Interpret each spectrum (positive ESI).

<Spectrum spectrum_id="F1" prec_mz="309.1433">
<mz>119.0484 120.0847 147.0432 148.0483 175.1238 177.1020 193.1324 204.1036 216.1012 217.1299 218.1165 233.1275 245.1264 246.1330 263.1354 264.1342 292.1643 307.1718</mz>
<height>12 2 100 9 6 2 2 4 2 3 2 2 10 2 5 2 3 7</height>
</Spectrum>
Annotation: Mass differences fit CH2O2 + H2O to 245.1264. Formula candidates: C15H21N2O5+ (score 0.59, explains 68%). The first would be C15H20N2O5 as [M+H]+. Under C15H21N2O5+: fragments: 245.1264 C14H17N2O2+, 147.0432 C9H7O2+, 119.0484 C8H7O+. Elutes at 138 s.

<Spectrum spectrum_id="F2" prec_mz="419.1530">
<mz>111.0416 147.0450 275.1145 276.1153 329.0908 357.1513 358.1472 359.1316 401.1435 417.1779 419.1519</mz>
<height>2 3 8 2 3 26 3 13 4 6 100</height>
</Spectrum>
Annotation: Tentatively COCC(=O)Nc1cccc(C2(c3ccc(OC(F)F)cc3)N=C(N)N(C)C2=O)c1 (C20H20F2N4O4, [M+H]+). This scan alone may not settle the call. Elutes at 141 s.
Chance of each structure for C20H20F2N4O4 [M+H]+: COCC(=O)Nc1cccc(C2(c3ccc(OC(F)F)cc3)N=C(N)N(C)C2=O)c1 52% | other 48%
Assigned peaks: m/z 419.1519 C20H21F2N4O4+ (precursor) | m/z 357.1513 C19H19F2N4O+ | m/z 329.0908 C17H14FN2O4+ | m/z 147.0450 C6H8FO3+

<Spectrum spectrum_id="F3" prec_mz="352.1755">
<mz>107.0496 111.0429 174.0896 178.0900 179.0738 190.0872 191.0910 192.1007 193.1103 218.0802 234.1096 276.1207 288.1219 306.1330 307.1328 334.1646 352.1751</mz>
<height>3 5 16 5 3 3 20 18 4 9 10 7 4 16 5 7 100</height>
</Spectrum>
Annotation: Mass differences fit H2O to 334.1646, C2H6O to 306.1330. By mass alone: 107.0496 C7H7O+. Elutes at 155 s.

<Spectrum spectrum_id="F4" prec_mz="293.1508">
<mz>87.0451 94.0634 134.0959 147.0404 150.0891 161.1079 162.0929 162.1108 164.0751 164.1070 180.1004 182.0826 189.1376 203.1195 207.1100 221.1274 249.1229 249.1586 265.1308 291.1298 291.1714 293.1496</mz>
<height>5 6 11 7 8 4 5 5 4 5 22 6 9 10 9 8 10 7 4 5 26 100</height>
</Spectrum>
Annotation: Mass differences fit C5H7NO3 to 164.1070, C5H8O4 to 161.1079. By mass alone: 164.1070 C10H14NO+, 134.0959 C9H12N+. Elutes at 155 s.

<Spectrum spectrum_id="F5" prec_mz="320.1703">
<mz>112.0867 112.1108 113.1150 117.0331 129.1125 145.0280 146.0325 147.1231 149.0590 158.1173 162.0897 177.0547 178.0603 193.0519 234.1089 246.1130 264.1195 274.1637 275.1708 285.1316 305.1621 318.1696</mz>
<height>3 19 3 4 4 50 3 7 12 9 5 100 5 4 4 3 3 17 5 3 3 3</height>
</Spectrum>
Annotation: Mass differences fit CH2O2 to 274.1637. By mass alone: 158.1173 C8H16NO2+, 147.1231 C5H15N4O+. Elutes at 159 s.

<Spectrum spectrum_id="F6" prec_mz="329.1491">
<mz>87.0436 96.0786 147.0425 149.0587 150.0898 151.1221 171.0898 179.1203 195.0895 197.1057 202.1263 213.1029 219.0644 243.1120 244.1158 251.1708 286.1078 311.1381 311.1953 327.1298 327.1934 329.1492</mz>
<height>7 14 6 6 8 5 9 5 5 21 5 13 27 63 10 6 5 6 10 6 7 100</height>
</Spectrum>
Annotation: Likely formula C18H20N2O4 ([M+H]+, ion C18H21N2O4+). Elutes at 163 s.
Assigned peaks: m/z 329.1492 C18H21N2O4+ (precursor) | m/z 311.1381 C18H19N2O3+ | m/z 286.1078 C16H16NO4+ | m/z 243.1120 C14H15N2O2+ | m/z 219.0644 C12H11O4+ | m/z 197.1057 C13H13N2+ | m/z 151.1221 C9H15N2+ | m/z 149.0587 C9H9O2+ | m/z 87.0436 C4H7O2+

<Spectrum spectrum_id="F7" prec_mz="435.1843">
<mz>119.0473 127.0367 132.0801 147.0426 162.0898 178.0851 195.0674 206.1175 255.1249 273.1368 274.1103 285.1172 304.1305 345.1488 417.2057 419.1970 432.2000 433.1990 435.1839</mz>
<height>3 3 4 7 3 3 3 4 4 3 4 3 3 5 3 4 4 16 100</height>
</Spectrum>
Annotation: Ion formula probably C17H32NaO11+. This ion alone may not settle the call. Elutes at 165 s.

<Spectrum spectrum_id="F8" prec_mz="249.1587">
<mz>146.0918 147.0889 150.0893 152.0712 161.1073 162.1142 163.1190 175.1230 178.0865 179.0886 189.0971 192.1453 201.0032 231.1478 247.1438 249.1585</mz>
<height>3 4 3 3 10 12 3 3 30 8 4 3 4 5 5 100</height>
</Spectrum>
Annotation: Mass differences fit H2O to 231.1478. Formula candidates: C14H21N2O2+ (score 0.90, explains 51%). The first would be C14H20N2O2 as [M+H]+. Under C14H21N2O2+: fragments: 231.1478 C14H19N2O+, 178.0865 C10H12NO2+, 175.1230 C11H15N2+, 161.1073 C10H13N2+. Elutes at 167 s.

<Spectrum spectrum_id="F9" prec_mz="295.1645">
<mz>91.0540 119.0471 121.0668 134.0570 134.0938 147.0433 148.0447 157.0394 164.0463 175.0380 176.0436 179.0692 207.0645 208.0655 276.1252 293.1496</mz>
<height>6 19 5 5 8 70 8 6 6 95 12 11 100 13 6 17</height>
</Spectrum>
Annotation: Likely Sinapoylputrescine, COc1cc(C=CC(=O)NCCCCN)cc(OC)c1O (C15H22N2O4, [M+H]+). Elutes at 169 s.
Chance of each structure for C15H22N2O4 [M+H]+: Sinapoylputrescine, COc1cc(C=CC(=O)NCCCCN)cc(OC)c1O 77% | other 23%
Assigned peaks: m/z 207.0645 C11H11O4+ from *C(=O)C=Cc1cc(OC)c(O)c(OC)c1 | m/z 179.0692 C10H11O3+ from *C=Cc1cc(OC)c(O)c(OC)c1 | m/z 157.0394 C9H5N2O+ | m/z 147.0433 C9H7O2+ coumaroyl acylium | m/z 91.0540 C7H7+ benzyl/tropylium

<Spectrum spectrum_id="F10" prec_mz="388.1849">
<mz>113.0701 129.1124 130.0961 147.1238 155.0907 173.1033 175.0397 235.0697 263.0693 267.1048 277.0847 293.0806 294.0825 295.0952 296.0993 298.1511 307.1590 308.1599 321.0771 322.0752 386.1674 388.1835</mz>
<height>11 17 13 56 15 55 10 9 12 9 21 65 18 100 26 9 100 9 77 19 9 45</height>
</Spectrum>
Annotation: Ion formula C18H27N3NaO5+; adduct and structure open. This ion alone may not settle the call. Much of the strong signal is not assigned to this ion. Elutes at 170 s.

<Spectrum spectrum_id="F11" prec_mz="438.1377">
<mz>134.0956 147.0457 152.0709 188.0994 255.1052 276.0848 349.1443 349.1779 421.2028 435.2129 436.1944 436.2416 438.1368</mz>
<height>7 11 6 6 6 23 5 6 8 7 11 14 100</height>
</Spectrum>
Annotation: Ion formula C18H25NNaO10+; adduct and structure open. This ion alone may not settle the call. Elutes at 172 s.

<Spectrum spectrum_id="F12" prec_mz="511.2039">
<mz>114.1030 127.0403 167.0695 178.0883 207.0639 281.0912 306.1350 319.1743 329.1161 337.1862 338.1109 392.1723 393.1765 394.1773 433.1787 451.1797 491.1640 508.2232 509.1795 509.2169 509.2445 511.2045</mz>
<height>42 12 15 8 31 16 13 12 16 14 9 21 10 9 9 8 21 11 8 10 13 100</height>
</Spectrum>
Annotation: Mass differences fit C2H4O2 to 451.1797. Elutes at 177 s.

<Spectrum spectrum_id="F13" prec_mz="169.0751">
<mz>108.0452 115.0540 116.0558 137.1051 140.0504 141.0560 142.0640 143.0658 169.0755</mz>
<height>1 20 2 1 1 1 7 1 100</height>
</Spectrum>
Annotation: Tentatively Norharman, c1ccc2c(c1)[nH]c1cnccc12 (C11H8N2, [M+H]+). Likely class: Indoles and derivatives. Elutes at 178 s.
Chance of each structure for C11H8N2 [M+H]+: Norharman, c1ccc2c(c1)[nH]c1cnccc12 58% | 5-Carboline, c1ccc2c(c1)[nH]c1ccncc12 5% | other 37%
Assigned peaks: m/z 169.0755 C11H9N2+ (precursor) | m/z 142.0640 C10H8N+ | m/z 115.0540 C9H7+

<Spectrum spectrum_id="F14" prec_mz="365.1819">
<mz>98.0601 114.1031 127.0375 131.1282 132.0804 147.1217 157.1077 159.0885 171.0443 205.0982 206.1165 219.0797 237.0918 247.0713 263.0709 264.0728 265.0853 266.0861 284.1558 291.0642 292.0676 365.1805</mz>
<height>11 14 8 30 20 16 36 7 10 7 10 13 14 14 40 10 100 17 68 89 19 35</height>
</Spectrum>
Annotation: By mass alone: 157.1077 C6H13N4O+, 132.0804 C9H10N+, 131.1282 C5H15N4+, 98.0601 C5H8NO+. Elutes at 180 s.

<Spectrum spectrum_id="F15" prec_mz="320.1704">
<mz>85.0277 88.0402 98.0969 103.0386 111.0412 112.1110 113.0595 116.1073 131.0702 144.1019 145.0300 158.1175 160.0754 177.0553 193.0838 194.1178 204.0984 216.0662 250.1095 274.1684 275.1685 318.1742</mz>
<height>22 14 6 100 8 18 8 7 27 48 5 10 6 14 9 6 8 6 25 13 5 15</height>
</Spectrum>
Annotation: Likely formula C14H25NO7 ([M+H]+, ion C14H26NO7+). Elutes at 181 s.
Assigned peaks: m/z 194.1178 C11H16NO2+ | m/z 160.0754 C10H10NO+ | m/z 158.1175 C8H16NO2+ | m/z 144.1019 C7H14NO2+ | m/z 131.0702 C6H11O3+ | m/z 116.1073 C6H14NO+ | m/z 113.0595 C6H9O2+ | m/z 112.1110 C7H14N+ | m/z 103.0386 C4H7O3+ | m/z 98.0969 C6H12N+ | m/z 85.0277 C4H5O2+

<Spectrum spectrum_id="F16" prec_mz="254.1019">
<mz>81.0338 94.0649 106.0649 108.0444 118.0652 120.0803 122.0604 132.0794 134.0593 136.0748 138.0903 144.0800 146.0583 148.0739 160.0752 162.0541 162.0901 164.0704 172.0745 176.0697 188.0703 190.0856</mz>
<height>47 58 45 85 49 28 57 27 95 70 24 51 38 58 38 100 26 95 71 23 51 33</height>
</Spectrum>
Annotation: Tentatively O=Cc1ccc2n1CC1(CC(O)C(CO)O1)OC2 or a related isomer (C12H15NO5, [M+H]+). Elutes at 181 s.
Chance of each structure for C12H15NO5 [M+H]+: O=Cc1ccc2n1CC1(CC(O)C(CO)O1)OC2 15% | O=Cc1ccc2n1CC1(CC(O)C(O)CO1)OC2 11% | O=Cc1ccc2n1CC1(CC2)OC(O)C(CO)O1 6% | other 68%
Assigned peaks: m/z 190.0856 C11H12NO2+ | m/z 188.0703 C11H10NO2+ | m/z 176.0697 C10H10NO2+ | m/z 172.0745 C11H10NO+ | m/z 164.0704 C9H10NO2+ | m/z 162.0901 C10H12NO+ | m/z 162.0541 C9H8NO2+ | m/z 160.0752 C10H10NO+ | m/z 144.0800 C10H10N+ | m/z 138.0903 C8H12NO+ | m/z 136.0748 C8H10NO+ | m/z 134.0593 C8H8NO+ | m/z 132.0794 C9H10N+ | m/z 122.0604 C7H8NO+ | m/z 120.0803 C8H10N+ | m/z 118.0652 C8H8N+ | m/z 108.0444 C6H6NO+ | m/z 106.0649 C7H8N+ | m/z 94.0649 C6H8N+ | m/z 81.0338 C5H5O+

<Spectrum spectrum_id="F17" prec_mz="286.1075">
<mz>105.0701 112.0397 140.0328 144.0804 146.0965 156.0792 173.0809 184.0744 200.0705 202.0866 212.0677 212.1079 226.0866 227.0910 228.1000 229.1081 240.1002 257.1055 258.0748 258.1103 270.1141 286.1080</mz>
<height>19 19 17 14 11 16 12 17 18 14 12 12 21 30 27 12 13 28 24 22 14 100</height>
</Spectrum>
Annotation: Mass differences fit C2H4 to 258.0748, CH2O2 to 240.1002, C2H4O2 to 226.0866. By mass alone: 146.0965 C10H12N+, 144.0804 C10H10N+, 112.0397 C5H6NO2+, 105.0701 C8H9+. Elutes at 184 s.

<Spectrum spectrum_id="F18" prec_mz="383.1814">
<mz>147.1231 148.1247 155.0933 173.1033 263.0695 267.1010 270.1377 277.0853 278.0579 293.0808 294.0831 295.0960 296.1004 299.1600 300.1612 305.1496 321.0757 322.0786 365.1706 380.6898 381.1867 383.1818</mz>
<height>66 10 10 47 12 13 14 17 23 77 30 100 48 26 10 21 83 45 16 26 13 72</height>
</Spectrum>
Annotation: Mass differences fit H2O to 365.1706. By mass alone: 147.1231 C5H15N4O+. Elutes at 185 s.

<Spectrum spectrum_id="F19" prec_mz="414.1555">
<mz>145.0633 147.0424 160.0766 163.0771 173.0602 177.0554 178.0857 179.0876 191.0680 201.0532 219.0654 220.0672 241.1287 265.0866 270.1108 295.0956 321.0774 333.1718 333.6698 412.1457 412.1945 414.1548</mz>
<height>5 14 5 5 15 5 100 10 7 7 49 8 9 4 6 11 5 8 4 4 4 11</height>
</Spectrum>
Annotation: Ion formula probably C22H24NO7+. Elutes at 194 s.
Assigned peaks: m/z 414.1548 C22H24NO7+ (precursor) | m/z 295.0956 C18H15O4+ | m/z 270.1108 C16H16NO3+ | m/z 265.0866 C17H13O3+ | m/z 219.0654 C12H11O4+ | m/z 201.0532 C12H9O3+ | m/z 178.0857 C10H12NO2+

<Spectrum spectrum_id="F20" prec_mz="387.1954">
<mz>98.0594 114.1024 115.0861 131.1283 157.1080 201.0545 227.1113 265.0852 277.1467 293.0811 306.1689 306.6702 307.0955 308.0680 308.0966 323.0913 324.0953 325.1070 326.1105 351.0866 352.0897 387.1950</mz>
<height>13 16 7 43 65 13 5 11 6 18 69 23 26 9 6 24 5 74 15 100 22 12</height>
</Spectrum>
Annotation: By mass alone: 131.1283 C5H15N4+, 115.0861 C5H11N2O+. Elutes at 196 s.

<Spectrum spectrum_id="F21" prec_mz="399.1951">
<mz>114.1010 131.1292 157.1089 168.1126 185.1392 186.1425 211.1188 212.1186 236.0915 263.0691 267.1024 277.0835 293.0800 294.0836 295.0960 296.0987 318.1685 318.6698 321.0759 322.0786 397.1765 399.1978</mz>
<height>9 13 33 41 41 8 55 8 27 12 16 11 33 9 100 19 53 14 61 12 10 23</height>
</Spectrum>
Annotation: By mass alone: 131.1292 C5H15N4+. Elutes at 197 s.

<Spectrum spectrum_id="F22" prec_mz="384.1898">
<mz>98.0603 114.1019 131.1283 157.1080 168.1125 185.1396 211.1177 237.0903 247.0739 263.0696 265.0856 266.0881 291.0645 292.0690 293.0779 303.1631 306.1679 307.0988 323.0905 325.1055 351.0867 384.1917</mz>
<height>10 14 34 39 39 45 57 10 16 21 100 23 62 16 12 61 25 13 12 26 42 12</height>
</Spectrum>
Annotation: By mass alone: 131.1283 C5H15N4+, 114.1019 C5H12N3+, 98.0603 C5H8NO+. Elutes at 198 s.

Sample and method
Source given for the study: food metagenome
Acquired on: maXis
Food category: food_source_plant
Extract: ethanol-water (19:1)
Setting: solid material, frozen
Material: Grain_mixture_only_brewing
Method: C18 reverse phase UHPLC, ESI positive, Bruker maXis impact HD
Title: GFOP - Food - Beverage - Data set 1
